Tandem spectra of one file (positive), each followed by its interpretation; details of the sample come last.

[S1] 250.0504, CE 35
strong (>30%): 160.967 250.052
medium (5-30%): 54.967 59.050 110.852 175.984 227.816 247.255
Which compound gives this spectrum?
Likely inorganic or metal-containing ion. (p = 0.65). Elutes at 17.3 min.

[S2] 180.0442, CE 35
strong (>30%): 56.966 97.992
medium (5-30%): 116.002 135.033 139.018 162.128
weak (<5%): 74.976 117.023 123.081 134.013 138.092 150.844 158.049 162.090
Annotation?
Probably not a sample metabolite as such: calcium adduct ion, CaC6H10N3O+. (p = 0.90). Elutes at 17.3 min.

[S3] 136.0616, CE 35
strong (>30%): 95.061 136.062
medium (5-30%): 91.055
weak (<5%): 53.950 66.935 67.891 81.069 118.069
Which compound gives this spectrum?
Best ion formula, uncertain: C5H6N5+. This spectrum alone may not be enough to confirm it. Elutes at 17.3 min.

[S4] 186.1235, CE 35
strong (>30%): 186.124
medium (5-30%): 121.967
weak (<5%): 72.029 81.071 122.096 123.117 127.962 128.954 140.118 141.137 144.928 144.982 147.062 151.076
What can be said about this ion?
Neutral losses: CH2O2 to 140.118. Low-mass fragments fit 81.071 C6H9+. No formula scored well. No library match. Elutes at 17.1 min.

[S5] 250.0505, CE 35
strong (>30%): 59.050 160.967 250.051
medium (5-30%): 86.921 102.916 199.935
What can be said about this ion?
Likely inorganic or metal-containing ion. (p = 0.65). Elutes at 17.0 min.

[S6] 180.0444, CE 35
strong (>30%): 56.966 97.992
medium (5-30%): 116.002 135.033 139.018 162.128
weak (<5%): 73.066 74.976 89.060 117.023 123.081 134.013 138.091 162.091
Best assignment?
Probably not a sample metabolite as such: calcium adduct ion, CaC6H10N3O+. (p = 0.90). Elutes at 16.9 min.

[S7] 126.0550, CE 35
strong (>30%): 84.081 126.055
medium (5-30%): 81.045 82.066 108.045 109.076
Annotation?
Ion C6H8NO2+, likely [M+H]+ of C6H7NO2; structure open. The spectrum may be mixed. Elutes at 17.3 min.

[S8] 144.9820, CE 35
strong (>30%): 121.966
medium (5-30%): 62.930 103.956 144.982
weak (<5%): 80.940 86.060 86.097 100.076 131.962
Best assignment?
Likely inorganic or metal-containing ion. (p = 0.80). Elutes at 17.0 min.
